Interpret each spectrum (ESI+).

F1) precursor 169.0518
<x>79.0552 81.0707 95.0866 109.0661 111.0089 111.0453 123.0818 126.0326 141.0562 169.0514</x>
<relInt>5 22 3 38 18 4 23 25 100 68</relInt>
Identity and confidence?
Losses from the precursor: CO to 141.0562. Fragments with one fitting formula: 81.0707 C6H9+, 79.0552 C6H7+. No formula scored well. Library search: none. Retention time: 3.5 min.

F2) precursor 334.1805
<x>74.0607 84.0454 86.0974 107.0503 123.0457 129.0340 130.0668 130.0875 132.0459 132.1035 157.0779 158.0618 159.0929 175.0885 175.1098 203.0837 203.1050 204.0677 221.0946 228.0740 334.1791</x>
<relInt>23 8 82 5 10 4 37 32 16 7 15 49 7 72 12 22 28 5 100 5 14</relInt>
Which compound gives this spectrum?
Fragments with one fitting formula: 86.0974 C5H12N+, 84.0454 C4H6NO+, 74.0607 C3H8NO+. No formula scored well. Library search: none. Retention time: 3.4 min.

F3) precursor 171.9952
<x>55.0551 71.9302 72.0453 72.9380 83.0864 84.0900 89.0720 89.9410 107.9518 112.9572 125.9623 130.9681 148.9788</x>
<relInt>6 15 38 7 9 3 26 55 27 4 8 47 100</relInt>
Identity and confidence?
Likely inorganic or metal-containing ion. Confidence 0.80. Retention time: 3.3 min.

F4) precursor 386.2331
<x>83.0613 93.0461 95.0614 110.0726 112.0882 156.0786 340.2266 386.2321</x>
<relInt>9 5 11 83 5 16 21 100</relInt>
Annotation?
Losses from the precursor: CH2O2 to 340.2266. Fragments with one fitting formula: 83.0613 C4H7N2+. No formula scored well. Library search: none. Retention time: 3.5 min.

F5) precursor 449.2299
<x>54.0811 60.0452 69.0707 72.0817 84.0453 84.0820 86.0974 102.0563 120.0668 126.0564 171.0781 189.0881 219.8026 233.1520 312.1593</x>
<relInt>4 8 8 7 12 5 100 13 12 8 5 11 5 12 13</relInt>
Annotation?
Fragments with one fitting formula: 86.0974 C5H12N+, 84.0453 C4H6NO+, 72.0817 C4H10N+, 69.0707 C5H9+, 60.0452 C2H6NO+. No formula scored well. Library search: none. Retention time: 3.5 min.

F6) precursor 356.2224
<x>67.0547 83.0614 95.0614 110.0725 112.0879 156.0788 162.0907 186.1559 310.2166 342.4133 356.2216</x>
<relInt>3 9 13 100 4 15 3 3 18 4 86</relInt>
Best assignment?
Losses from the precursor: CH2O2 to 310.2166. Formula candidates: C22H30NO3+, score 0.85. The first would be C22H29NO3 as [M+H]+. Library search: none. Retention time: 3.5 min.

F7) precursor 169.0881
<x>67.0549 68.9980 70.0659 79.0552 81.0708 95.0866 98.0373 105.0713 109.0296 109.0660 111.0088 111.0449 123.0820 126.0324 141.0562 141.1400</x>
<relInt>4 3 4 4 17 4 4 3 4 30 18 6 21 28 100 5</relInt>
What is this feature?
Losses from the precursor: C2H4 to 141.0562, CH2O2 to 123.0820, C2H4O2 to 109.0660. Fragments with one fitting formula: 111.0449 C6H7O2+, 81.0708 C6H9+. No formula scored well. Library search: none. Retention time: 3.4 min.

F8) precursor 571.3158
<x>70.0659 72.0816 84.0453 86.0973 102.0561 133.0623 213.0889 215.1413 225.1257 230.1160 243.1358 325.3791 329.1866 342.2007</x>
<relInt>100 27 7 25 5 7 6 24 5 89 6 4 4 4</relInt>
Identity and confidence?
Fragments with one fitting formula: 86.0973 C5H12N+, 84.0453 C4H6NO+, 72.0816 C4H10N+, 70.0659 C4H8N+. No formula scored well. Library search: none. Retention time: 3.6 min.

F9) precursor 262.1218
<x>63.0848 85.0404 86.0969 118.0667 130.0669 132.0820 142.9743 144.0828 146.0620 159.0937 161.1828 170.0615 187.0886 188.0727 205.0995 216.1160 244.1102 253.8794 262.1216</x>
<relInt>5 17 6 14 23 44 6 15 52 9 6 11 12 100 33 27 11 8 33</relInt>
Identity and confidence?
Losses from the precursor: H2O to 244.1102, CH2O2 to 216.1160, C2H5NO2 to 187.0886. Fragments with one fitting formula: 86.0969 C5H12N+, 85.0404 C3H5N2O+. No formula scored well. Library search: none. Retention time: 3.5 min.

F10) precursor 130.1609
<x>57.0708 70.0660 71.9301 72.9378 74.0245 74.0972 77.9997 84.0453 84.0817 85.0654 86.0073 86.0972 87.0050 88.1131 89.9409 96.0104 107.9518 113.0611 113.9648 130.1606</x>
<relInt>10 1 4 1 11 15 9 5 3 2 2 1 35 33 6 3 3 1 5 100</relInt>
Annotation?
Losses from the precursor: C3H6 to 88.1131, C4H8 to 74.0972. Fragments with one fitting formula: 88.1131 C5H14N+, 74.0972 C4H12N+, 57.0708 C4H9+. No formula scored well. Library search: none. Retention time: 3.6 min.

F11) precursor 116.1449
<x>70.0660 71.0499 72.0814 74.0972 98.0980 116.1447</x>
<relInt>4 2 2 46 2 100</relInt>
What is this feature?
Losses from the precursor: C3H6 to 74.0972. Fragments with one fitting formula: 74.0972 C4H12N+. No formula scored well. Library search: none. Retention time: 3.4 min.

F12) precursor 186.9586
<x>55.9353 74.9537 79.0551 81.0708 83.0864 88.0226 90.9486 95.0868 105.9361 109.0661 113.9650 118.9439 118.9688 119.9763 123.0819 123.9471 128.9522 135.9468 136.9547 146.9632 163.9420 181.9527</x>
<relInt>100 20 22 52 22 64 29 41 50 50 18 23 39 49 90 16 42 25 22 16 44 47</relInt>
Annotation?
Likely inorganic or metal-containing ion. Confidence 0.80. Retention time: 3.4 min.

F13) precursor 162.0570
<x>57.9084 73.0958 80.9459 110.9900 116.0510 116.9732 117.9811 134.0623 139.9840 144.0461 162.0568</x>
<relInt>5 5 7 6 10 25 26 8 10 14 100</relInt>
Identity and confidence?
Losses from the precursor: H2O to 144.0461, CO to 134.0623, CH2O2 to 116.0510. No formula scored well. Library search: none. Retention time: 3.5 min.

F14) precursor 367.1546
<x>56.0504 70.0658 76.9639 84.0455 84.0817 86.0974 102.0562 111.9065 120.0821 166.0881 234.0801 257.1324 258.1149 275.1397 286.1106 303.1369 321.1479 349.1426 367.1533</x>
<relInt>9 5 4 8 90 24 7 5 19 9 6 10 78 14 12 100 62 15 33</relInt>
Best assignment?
Losses from the precursor: H2O to 349.1426, CH2O2 to 321.1479, CH2O2 + H2O to 303.1369. Fragments with one fitting formula: 86.0974 C5H12N+, 84.0817 C5H10N+, 70.0658 C4H8N+, 56.0504 C3H6N+. No formula scored well. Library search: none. Retention time: 3.5 min.

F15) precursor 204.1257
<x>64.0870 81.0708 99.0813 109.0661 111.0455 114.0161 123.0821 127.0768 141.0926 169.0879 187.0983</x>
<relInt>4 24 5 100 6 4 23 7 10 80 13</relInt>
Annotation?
Losses from the precursor: NH3 to 187.0983, H2O + NH3 to 169.0879. Fragments with one fitting formula: 81.0708 C6H9+. No formula scored well. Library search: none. Retention time: 3.5 min.

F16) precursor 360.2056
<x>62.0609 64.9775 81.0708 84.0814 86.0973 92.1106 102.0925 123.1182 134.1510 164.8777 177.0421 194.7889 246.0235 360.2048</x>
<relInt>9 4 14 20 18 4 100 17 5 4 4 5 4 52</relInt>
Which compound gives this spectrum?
Fragments with one fitting formula: 86.0973 C5H12N+, 84.0814 C5H10N+, 81.0708 C6H9+, 62.0609 C2H8NO+. No formula scored well. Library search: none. Retention time: 3.4 min.

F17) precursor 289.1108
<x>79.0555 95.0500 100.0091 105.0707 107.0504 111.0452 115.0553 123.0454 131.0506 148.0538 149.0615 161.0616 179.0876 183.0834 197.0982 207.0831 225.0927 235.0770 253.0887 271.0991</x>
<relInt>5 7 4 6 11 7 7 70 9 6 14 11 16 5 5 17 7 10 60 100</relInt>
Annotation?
Losses from the precursor: H2O to 271.0991, 2 H2O to 253.0887. Fragments with one fitting formula: 115.0553 C9H7+, 105.0707 C8H9+, 95.0500 C6H7O+. No formula scored well. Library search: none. Retention time: 3.6 min.

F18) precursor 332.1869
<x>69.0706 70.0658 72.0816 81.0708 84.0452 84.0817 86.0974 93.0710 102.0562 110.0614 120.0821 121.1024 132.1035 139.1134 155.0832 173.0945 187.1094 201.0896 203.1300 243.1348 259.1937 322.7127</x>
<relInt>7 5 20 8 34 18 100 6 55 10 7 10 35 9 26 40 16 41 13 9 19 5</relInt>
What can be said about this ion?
Fragments with one fitting formula: 86.0974 C5H12N+, 84.0817 C5H10N+, 84.0452 C4H6NO+, 81.0708 C6H9+, 72.0816 C4H10N+. No formula scored well. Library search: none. Retention time: 3.4 min.

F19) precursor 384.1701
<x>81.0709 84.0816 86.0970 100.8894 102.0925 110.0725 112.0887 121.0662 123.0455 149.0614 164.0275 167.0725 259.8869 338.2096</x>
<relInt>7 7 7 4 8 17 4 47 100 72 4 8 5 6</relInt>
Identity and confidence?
Fragments with one fitting formula: 86.0970 C5H12N+, 84.0816 C5H10N+, 81.0709 C6H9+. No formula scored well. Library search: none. Retention time: 3.5 min.

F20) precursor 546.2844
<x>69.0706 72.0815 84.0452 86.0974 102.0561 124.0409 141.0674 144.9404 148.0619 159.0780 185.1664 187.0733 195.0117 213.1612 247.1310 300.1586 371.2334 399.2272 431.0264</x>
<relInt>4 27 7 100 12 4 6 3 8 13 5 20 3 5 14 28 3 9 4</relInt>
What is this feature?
Fragments with one fitting formula: 86.0974 C5H12N+, 84.0452 C4H6NO+, 72.0815 C4H10N+. No formula scored well. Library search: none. Retention time: 3.5 min.

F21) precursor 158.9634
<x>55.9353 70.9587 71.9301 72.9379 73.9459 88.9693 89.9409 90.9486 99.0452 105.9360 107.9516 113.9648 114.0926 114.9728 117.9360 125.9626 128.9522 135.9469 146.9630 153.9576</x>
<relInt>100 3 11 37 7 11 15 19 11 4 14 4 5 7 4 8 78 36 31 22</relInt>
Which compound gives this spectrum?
Likely inorganic or metal-containing ion. Confidence 0.80. Retention time: 3.4 min.

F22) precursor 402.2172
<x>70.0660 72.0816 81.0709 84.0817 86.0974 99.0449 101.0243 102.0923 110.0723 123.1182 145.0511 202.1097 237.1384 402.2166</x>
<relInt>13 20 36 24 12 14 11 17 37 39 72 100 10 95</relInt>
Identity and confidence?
Fragments with one fitting formula: 102.0923 C5H12NO+, 99.0449 C5H7O2+, 84.0817 C5H10N+, 81.0709 C6H9+, 72.0816 C4H10N+. No formula scored well. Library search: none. Retention time: 3.5 min.

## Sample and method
Source: Mus musculus
Instrument: Q Exactive
Dataset: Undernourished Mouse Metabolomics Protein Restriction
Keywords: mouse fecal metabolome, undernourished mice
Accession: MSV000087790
